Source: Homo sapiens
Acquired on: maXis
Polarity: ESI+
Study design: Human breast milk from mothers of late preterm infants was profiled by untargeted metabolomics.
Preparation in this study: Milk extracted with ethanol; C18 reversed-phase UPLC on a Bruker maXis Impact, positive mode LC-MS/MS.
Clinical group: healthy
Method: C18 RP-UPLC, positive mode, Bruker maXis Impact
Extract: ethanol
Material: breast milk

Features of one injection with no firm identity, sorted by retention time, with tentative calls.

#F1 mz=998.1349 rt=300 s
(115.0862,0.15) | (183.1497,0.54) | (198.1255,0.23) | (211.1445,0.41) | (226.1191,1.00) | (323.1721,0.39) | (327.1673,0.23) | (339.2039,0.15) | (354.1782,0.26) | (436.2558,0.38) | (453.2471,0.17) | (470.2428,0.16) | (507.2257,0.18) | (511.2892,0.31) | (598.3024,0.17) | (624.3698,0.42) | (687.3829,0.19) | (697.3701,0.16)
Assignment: By mass alone: 115.0862 C5H11N2O+.

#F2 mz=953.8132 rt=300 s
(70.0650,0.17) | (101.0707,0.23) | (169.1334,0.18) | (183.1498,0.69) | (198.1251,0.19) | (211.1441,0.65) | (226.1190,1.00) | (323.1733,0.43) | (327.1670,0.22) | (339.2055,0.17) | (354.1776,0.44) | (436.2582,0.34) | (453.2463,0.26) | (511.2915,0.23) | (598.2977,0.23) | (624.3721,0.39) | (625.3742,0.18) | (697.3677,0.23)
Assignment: By mass alone: 101.0707 C4H9N2O+, 70.0650 C4H8N+. Possible markers: 70.0650 (proline immonium).

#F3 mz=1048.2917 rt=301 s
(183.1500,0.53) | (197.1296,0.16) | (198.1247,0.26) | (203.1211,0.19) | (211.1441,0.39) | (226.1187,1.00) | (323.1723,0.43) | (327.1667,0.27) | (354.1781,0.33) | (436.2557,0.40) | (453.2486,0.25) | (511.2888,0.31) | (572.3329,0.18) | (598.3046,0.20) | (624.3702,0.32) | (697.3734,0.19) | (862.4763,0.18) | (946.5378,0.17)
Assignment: Unassigned.
